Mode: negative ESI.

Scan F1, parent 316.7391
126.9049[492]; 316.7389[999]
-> Reads as inorganic or metal-containing ion. Observed at 1.3 min. Collision energy 57.

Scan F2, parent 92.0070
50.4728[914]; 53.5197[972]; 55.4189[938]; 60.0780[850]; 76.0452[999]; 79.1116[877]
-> Ion formula probably C2H3O4-. What was isolated is the M+1 isotope of that ion. Observed at 1.5 min. Collision energy 57.

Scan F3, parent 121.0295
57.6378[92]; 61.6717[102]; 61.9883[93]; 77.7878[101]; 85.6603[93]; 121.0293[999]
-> The ion is C7H5O2-. May be an in-source fragment. Observed at 1.7 min. Collision energy 57.

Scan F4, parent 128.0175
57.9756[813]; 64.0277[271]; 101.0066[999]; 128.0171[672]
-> Precursor loses HCN to 101.0066. Ion C5H6NOS-, likely [M-H]- of C5H7NOS; structure open. Observed at 2.5 min. Collision energy 57.

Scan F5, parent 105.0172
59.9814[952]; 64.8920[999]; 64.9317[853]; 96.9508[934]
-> Reads as inorganic or metal-containing ion. Observed at 3.3 min. Collision energy 57.

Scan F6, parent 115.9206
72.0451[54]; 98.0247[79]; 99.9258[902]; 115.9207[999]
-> Unknown. Observed at 3.4 min. Collision energy 57.

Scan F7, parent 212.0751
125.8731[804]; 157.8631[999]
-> Ion formula probably C10H14NO2S-. Some main peaks are unassigned, so the spectrum may be mixed. Observed at 3.5 min. Collision energy 57.

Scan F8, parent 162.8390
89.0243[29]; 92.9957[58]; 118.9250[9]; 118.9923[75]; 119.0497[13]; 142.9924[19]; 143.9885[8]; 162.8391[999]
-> Not annotated. Observed at 3.7 min. Collision energy 57.

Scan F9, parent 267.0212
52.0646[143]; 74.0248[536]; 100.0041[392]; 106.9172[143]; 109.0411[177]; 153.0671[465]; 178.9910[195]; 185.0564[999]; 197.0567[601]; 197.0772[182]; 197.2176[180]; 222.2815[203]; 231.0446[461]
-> Precursor loses HCl to 231.0446. [M+Cl]- of C8H12N2O4S; a weak lead is 2-[(3-acetyl-1,3-thiazolidine-4-carbonyl)amino]acetic acid, CC(=O)N1CSCC1C(=O)NCC(=O)O or something close to it. Likely class: Carboxylic acids and derivatives. This ion alone may not settle the call. Observed at 3.7 min. Collision energy 57.

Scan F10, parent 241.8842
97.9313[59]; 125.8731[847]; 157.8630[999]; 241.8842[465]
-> Reads as inorganic or metal-containing ion. Observed at 3.9 min. Collision energy 57.

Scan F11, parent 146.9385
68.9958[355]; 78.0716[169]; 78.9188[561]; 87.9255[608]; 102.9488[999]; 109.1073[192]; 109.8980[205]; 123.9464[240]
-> Reads as inorganic or metal-containing ion. Observed at 4.4 min. Collision energy 57.

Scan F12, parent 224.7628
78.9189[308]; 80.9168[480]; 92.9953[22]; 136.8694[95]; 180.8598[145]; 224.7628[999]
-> Reads as inorganic or metal-containing ion. Observed at 4.5 min. Collision energy 57.

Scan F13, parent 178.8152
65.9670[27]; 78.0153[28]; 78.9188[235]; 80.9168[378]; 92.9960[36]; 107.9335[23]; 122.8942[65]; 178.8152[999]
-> Reads as inorganic or metal-containing ion. Observed at 4.5 min. Collision energy 57.

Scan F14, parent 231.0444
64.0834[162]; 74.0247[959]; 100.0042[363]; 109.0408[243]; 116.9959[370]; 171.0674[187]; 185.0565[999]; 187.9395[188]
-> Ion C8H11N2O4S-, likely [M-H]- of C8H12N2O4S; structure open. Observed at 4.6 min. Collision energy 57.
Ranked candidates for C8H12N2O4S [M-H]-: 2-[(3-acetyl-1,3-thiazolidine-4-carbonyl)amino]acetic acid, CC(=O)N1CSCC1C(=O)NCC(=O)O (22%); other (78%)

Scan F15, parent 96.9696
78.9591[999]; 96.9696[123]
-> Reads as inorganic or metal-containing ion. Observed at 5.1 min. Collision energy 57.

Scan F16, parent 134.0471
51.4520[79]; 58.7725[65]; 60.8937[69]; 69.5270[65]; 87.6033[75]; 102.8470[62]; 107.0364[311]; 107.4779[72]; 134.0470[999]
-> Precursor loses HCN to 107.0364. The ion is C5H4N5-. This scan alone may not settle the call. Observed at 5.3 min. Collision energy 57.

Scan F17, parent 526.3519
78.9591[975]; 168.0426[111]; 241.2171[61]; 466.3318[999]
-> Precursor loses C2H4O2 to 466.3318. The ion is C25H53NO8P-. Likely class: Glycerophospholipids. Observed at 5.4 min. Collision energy 57.

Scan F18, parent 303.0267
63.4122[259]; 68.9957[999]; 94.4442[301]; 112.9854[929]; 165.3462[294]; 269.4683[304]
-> The ion is C8H10F3N2O5S-. Likely class: Carboxylic acids and derivatives. This ion alone may not settle the call. Observed at 5.5 min. Collision energy 57.

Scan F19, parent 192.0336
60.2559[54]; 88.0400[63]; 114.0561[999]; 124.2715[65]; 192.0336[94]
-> Ion C6H10NO4S-, likely [M-H]- of C6H11NO4S; structure open. Likely class: Carboxylic acids and derivatives. This scan alone may not settle the call. Observed at 5.8 min. Collision energy 57.
Ranked candidates for C6H11NO4S [M-H]-: 2-(1-carboxyethylamino)-3-sulfanylpropanoic acid, CC(NC(CS)C(=O)O)C(=O)O (15%); Lactoylcysteine, CC(O)C(=O)NC(CS)C(=O)O (15%); other (70%)

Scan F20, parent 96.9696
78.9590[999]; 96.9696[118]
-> Reads as inorganic or metal-containing ion. Observed at 6.1 min. Collision energy 57.

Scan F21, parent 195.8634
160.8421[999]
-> Reads as inorganic or metal-containing ion. The spectrum may be mixed. Observed at 7.0 min. Collision energy 57.

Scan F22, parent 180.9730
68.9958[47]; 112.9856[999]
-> Reads as inorganic or metal-containing ion. Observed at 7.4 min. Collision energy 57.

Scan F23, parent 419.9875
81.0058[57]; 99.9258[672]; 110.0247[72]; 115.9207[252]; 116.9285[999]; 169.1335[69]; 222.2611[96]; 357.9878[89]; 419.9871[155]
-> Reads as inorganic or metal-containing ion. Observed at 8.7 min. Collision energy 57.

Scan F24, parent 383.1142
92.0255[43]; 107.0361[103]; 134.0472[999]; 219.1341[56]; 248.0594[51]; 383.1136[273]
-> Likely S-adenosylhomocysteine, Nc1ncnc2c1ncn2C1OC(CSCCC(N)C(=O)O)C(O)C1O (C14H20N6O5S, [M-H]-). Likely class: 5'-deoxyribonucleosides. Observed at 8.7 min. Collision energy 57.
Ranked candidates for C14H20N6O5S [M-H]-: S-adenosylhomocysteine, Nc1ncnc2c1ncn2C1OC(CSCCC(N)C(=O)O)C(O)C1O (72%); other (28%)

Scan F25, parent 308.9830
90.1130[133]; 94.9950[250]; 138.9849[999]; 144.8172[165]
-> Reads as inorganic or metal-containing ion. Observed at 8.7 min. Collision energy 57.

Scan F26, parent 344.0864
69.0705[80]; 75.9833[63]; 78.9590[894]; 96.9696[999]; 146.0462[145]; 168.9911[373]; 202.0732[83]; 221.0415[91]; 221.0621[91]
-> Tentative formulas, best first: C9H19N3O9P- 0.29. Observed at 8.8 min. Collision energy 57.

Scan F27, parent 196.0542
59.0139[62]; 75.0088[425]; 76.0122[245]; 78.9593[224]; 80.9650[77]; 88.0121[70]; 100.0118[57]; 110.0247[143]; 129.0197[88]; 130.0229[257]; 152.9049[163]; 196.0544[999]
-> The ion is C6H11O7-. What was isolated is the M+1 isotope of that ion. Observed at 9.0 min. Collision energy 57.

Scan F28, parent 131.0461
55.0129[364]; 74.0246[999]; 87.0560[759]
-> Precursor loses CO2 to 87.0560. Ion C4H7N2O3-, likely [M-H]- of C4H8N2O3; structure open. Observed at 9.0 min. Collision energy 57.
Ranked candidates for C4H8N2O3 [M-H]-: Glycyl-glycine, NCC(=O)NCC(=O)O (44%); 2-(2-aminoethylamino)-2-oxoacetic acid, NCCNC(=O)C(=O)O (4%); other (52%)

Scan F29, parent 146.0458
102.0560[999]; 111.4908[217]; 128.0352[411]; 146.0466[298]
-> Precursor loses H2O to 128.0352, CO2 to 102.0560. glutamic acid, NC(CCC(=O)O)C(=O)O; C5H9NO4, [M-H]-. No standard was run. Observed at 9.0 min. Collision energy 57.
Ranked candidates for C5H9NO4 [M-H]-: glutamic acid, NC(CCC(=O)O)C(=O)O (96%); other (4%)

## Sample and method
Source: Homo sapiens; Rickettsia parkeri
MS platform: Thermo Q Exactive HF hybrid Orbitrap
Preparation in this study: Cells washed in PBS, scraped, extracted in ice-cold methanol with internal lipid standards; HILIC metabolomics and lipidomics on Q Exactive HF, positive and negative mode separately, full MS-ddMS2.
Time: 4 days
Material: A549 cells
Treatment: Rickettsia parkeri infection
Strain: A549
Sample metadata: genotype: Rickettsia parkeri & human
Dataset: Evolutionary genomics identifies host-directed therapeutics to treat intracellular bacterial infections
